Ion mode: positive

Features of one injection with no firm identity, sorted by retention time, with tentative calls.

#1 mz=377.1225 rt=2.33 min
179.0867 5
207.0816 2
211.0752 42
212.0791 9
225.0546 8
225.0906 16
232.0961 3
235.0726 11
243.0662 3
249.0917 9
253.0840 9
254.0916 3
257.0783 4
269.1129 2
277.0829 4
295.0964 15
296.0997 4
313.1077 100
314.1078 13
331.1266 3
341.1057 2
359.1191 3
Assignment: Ion C19H21O8+, likely [M+H]+ of C19H20O8; structure open. Confidence 0.72.
Fragment ions: m/z 211.0752 C14H11O2+ loss of C5H10O6 | m/z 225.0546 C14H9O3+ loss of C5H12O5 | m/z 225.0906 C15H13O2+ loss of C4H8O6 | m/z 249.0917 C17H13O2+ loss of C2H8O6 | m/z 295.0964 C18H15O4+ loss of CH6O4 | m/z 313.1077 C18H17O5+ loss of CH2O2 + H2O

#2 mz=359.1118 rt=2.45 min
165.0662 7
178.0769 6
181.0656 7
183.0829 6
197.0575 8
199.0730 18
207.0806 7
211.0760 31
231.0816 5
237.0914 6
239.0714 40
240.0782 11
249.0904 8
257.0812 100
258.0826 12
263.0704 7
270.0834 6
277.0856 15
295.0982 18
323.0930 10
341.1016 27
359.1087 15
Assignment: Ion C19H19O7+, likely [M+H]+ of C19H18O7; structure open. Confidence 0.83.
Fragment ions: m/z 207.0806 C15H11O+ loss of C4H8O6 | m/z 211.0760 C14H11O2+ loss of C5H8O5 | m/z 237.0914 C16H13O2+ loss of C3H6O5 | m/z 240.0782 C15H12O3+• | m/z 249.0904 C17H13O2+ loss of C2H6O5 | m/z 257.0812 C15H13O4+ loss of C4H6O3 | m/z 263.0704 C17H11O3+ loss of C2H8O4 | m/z 277.0856 C18H13O3+ loss of CH6O4 | m/z 341.1016 C19H17O6+ loss of H2O | m/z 359.1087 C19H19O7+ precursor

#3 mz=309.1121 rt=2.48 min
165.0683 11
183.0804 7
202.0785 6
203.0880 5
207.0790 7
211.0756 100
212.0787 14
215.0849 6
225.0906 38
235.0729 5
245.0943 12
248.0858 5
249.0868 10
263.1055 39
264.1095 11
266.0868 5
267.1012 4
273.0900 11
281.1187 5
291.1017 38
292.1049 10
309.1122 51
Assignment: Ion C19H17O4+, likely [M+H]+ of C19H16O4; structure open. Confidence 0.83.
Fragment ions: m/z 183.0804 C13H11O+ loss of C6H6O3 | m/z 211.0756 C14H11O2+ loss of C5H6O2 | m/z 215.0849 C17H11+ loss of C2H6O4 | m/z 225.0906 C15H13O2+ loss of C4H4O2 | m/z 263.1055 C18H15O2+ loss of CH2O2 | m/z 267.1012 C17H15O3+ loss of C2H2O | m/z 273.0900 C19H13O2+ loss of 2 H2O | m/z 291.1017 C19H15O3+ loss of H2O | m/z 309.1122 C19H17O4+ precursor
Candidates for C19H16O4 [M+H]+, with the chance of each: O=C1C=Cc2ccc(O)c(c2)-c2cc(ccc2O)CCC(=O)C1 (in silico) 0.13 | O=C1C=CC(=O)Cc2ccc(O)c(c2)-c2cc(ccc2O)CC1 (in silico) 0.04 | other 0.83

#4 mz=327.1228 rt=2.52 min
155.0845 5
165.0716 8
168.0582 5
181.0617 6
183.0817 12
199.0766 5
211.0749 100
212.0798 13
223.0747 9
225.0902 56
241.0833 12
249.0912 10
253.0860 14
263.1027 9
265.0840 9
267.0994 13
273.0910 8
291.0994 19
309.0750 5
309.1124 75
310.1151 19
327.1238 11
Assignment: Ion C19H19O5+, likely [M+H]+ of C19H18O5; structure open. Confidence 0.87.
Fragment ions: m/z 155.0845 C12H11+ loss of C7H8O5 | m/z 211.0749 C14H11O2+ loss of C5H8O3 | m/z 223.0747 C15H11O2+ loss of C4H8O3 | m/z 225.0902 C15H13O2+ loss of C4H6O3 | m/z 249.0912 C17H13O2+ loss of C2H6O3 | m/z 253.0860 C16H13O3+ loss of C3H6O2 | m/z 273.0910 C19H13O2+ loss of 3 H2O | m/z 309.1124 C19H17O4+ loss of H2O | m/z 327.1238 C19H19O5+ precursor
Candidates for C19H18O5 [M+H]+, with the chance of each: O=C1CCc2ccc(O)c(c2)-c2cc(ccc2O)CCC(=O)C1O 0.11 | other 0.89

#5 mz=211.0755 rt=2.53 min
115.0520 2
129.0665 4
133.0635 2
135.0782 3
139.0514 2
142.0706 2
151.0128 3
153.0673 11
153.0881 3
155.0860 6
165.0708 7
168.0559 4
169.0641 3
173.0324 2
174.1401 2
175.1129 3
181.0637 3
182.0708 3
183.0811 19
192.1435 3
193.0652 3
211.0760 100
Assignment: Composition C14H11O2+; not identified further.

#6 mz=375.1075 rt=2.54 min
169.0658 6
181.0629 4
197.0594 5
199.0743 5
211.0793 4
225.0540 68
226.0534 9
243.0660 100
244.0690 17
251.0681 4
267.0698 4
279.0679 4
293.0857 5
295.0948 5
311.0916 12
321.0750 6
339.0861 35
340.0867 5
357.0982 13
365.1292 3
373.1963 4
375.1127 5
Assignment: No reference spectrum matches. Formula: undetermined. Losses from the precursor: 2 H2O to 339.0861, CH2O2 + H2O to 311.0916, C5H8O4 to 243.0660.

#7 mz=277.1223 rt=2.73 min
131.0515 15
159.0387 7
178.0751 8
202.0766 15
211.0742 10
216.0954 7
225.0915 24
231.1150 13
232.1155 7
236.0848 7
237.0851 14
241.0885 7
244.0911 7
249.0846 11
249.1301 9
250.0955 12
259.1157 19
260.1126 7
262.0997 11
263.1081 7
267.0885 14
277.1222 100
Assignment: Tentative composition C19H17O2+.

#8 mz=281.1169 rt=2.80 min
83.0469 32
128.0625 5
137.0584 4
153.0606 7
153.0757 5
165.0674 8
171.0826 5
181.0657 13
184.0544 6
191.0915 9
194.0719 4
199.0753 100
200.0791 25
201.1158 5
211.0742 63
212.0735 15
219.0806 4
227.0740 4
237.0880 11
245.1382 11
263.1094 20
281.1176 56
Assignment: Tentative composition C18H17O3+. A better scan would help confirm this. Confidence 0.82.
Fragment ions: m/z 199.0753 C13H11O2+ loss of C5H6O | m/z 211.0742 C14H11O2+ loss of C4H6O | m/z 219.0806 C16H11O+ loss of C2H6O2 | m/z 281.1176 C18H17O3+ precursor

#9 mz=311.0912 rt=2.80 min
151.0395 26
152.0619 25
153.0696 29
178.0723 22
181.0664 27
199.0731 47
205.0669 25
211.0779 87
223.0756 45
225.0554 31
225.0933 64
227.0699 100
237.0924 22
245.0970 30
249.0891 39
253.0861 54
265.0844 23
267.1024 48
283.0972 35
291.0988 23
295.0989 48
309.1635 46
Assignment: Composition C18H15O5+; not identified further.

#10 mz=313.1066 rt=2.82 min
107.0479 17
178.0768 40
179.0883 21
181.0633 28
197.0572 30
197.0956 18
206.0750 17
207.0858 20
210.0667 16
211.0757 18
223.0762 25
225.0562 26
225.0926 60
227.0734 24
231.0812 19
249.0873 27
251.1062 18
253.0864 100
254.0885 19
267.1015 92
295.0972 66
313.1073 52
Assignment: Ion C18H17O5+, likely [M+H]+ of C18H16O5; structure open.

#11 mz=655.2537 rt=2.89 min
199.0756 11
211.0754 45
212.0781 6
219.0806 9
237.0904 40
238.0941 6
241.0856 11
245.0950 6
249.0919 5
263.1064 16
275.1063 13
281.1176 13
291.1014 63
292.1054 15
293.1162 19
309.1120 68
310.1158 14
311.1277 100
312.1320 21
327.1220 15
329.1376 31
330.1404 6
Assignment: Tentative composition C38H39O10+. Confidence 0.59.
Fragment ions: m/z 199.0756 C13H11O2+ | m/z 211.0754 C14H11O2+ | m/z 219.0806 C16H11O+ | m/z 237.0904 C16H13O2+ | m/z 241.0856 C15H13O3+ | m/z 245.0950 C18H13O+ | m/z 263.1064 C18H15O2+ | m/z 275.1063 C19H15O2+ | m/z 281.1176 C18H17O3+ | m/z 291.1014 C19H15O3+ | m/z 293.1162 C19H17O3+ | m/z 309.1120 C19H17O4+ | m/z 311.1277 C19H19O4+ | m/z 327.1220 C19H19O5+ | m/z 329.1376 C19H21O5+

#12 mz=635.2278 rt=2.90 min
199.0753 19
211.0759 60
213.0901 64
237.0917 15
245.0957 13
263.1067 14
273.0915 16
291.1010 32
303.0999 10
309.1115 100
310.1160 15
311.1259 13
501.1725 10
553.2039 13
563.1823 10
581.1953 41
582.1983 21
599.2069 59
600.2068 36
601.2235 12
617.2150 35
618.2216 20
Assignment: Tentative composition C38H35O9+. Confidence 0.60.
Fragment ions: m/z 199.0753 C13H11O2+ | m/z 211.0759 C14H11O2+ | m/z 213.0901 C14H13O2+ | m/z 237.0917 C16H13O2+ | m/z 245.0957 C18H13O+ | m/z 263.1067 C18H15O2+ | m/z 273.0915 C19H13O2+ | m/z 291.1010 C19H15O3+ | m/z 303.0999 C20H15O3+ | m/z 309.1115 C19H17O4+ | m/z 311.1259 C19H19O4+ | m/z 563.1823 C38H27O5+ loss of H8O4 | m/z 581.1953 C38H29O6+ loss of 3 H2O | m/z 599.2069 C38H31O7+ loss of 2 H2O | m/z 617.2150 C38H33O8+ loss of H2O | m/z 618.2216 C38H34O8+•
Candidates for C38H34O9 [M+H]+, with the chance of each: O=C(O)c1ccc2c(CCO)c3ccccc3c(CCO)c2c1Oc1c(C(=O)O)ccc2c(CCO)c3ccccc3c(CCO)c12 0.14 | other 0.86

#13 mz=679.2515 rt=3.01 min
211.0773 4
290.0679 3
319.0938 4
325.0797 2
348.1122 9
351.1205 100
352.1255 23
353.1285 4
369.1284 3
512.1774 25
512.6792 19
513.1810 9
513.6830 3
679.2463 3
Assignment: Ion C38H40NaO10+, likely [2M+Na]+ of C19H20O5; structure open. Another ion of the same compound would help confirm this. Confidence 0.89.
Fragment ions: m/z 512.1774 C29H29NaO7+• | m/z 679.2463 C38H40NaO10+ precursor

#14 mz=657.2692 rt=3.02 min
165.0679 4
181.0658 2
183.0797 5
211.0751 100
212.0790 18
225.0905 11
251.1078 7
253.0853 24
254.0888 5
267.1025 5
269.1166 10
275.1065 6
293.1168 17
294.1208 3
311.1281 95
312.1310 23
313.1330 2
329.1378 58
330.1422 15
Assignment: Tentative composition C38H41O10+. Likely class: Diarylheptanoids. Confidence 0.83.
Fragment ions: m/z 183.0797 C13H11O+ | m/z 211.0751 C14H11O2+ | m/z 225.0905 C15H13O2+ | m/z 253.0853 C16H13O3+ | m/z 269.1166 C17H17O3+ | m/z 275.1065 C19H15O2+ | m/z 293.1168 C19H17O3+ | m/z 311.1281 C19H19O4+ | m/z 329.1378 C19H21O5+

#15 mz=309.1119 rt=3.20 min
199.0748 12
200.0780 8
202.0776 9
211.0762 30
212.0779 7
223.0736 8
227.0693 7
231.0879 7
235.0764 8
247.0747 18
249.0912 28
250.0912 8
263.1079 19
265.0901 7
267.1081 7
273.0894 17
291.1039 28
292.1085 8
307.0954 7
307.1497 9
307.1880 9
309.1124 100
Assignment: Tentative composition C19H17O4+.

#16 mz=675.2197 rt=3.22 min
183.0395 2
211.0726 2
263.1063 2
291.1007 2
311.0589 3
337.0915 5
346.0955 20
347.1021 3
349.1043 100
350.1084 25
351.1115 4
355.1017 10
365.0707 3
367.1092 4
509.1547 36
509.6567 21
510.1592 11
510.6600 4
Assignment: Tentative composition C38H36NaO10+. Confidence 0.83.
Fragment ions: m/z 337.0915 C16H17O8+ | m/z 346.0955 C23H15NaO2+• | m/z 349.1043 C19H18NaO5+ | m/z 355.1017 C16H19O9+ | m/z 509.1547 C29H26NaO7+ loss of C9H10O3

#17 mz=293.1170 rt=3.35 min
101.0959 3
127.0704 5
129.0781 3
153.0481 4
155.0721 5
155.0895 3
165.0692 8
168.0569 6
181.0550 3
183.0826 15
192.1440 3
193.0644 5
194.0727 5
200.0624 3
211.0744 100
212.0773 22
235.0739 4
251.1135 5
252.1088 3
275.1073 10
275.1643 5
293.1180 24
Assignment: Tentative composition C19H17O3+. Confidence 0.89.
Fragment ions: m/z 165.0692 C13H9+ loss of C6H8O3 | m/z 193.0644 C14H9O+ loss of C5H8O2 | m/z 211.0744 C14H11O2+ loss of C5H6O | m/z 235.0739 C16H11O2+ loss of C3H6O | m/z 275.1073 C19H15O2+ loss of H2O | m/z 293.1180 C19H17O3+ precursor
Candidates for C19H16O3 [M+H]+, with the chance of each: Cc1ccc(-c2ccc(C=CC(=O)c3ccc(C)o3)o2)cc1 0.19 | other 0.81

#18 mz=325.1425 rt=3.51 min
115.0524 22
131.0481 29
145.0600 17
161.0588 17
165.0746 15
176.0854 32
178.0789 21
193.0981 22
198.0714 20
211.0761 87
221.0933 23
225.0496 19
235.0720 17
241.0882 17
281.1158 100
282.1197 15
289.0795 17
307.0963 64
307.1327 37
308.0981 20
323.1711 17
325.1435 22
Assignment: Tentative composition C20H21O4+. May be an in-source fragment.

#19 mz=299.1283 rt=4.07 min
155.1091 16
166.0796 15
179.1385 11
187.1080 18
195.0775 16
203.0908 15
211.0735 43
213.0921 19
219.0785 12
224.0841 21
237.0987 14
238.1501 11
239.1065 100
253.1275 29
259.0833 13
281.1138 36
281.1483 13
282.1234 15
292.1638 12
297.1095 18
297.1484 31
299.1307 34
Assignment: Tentative composition C18H19O4+.

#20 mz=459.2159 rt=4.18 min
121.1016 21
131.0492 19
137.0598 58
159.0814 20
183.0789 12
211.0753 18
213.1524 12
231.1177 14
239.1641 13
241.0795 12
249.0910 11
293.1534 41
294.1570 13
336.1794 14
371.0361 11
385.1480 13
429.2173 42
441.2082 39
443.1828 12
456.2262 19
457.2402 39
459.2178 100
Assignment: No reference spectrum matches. Formula: undetermined. Fragments with one fitting formula: 137.0598 C8H9O2+, 121.1016 C9H13+.

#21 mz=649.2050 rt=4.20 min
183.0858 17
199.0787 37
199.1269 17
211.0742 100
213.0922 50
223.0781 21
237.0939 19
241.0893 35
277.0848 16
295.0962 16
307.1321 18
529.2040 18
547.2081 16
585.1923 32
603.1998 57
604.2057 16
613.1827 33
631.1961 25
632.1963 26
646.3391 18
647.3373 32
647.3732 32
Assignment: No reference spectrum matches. Formula: undetermined. Losses from the precursor: 2 H2O to 613.1827, CH2O2 to 603.1998.

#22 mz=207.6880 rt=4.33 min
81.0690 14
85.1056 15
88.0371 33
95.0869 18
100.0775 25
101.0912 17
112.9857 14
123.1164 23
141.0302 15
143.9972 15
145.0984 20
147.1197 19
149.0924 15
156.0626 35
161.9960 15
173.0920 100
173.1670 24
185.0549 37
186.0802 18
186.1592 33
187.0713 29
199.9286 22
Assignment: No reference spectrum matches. Formula: undetermined.
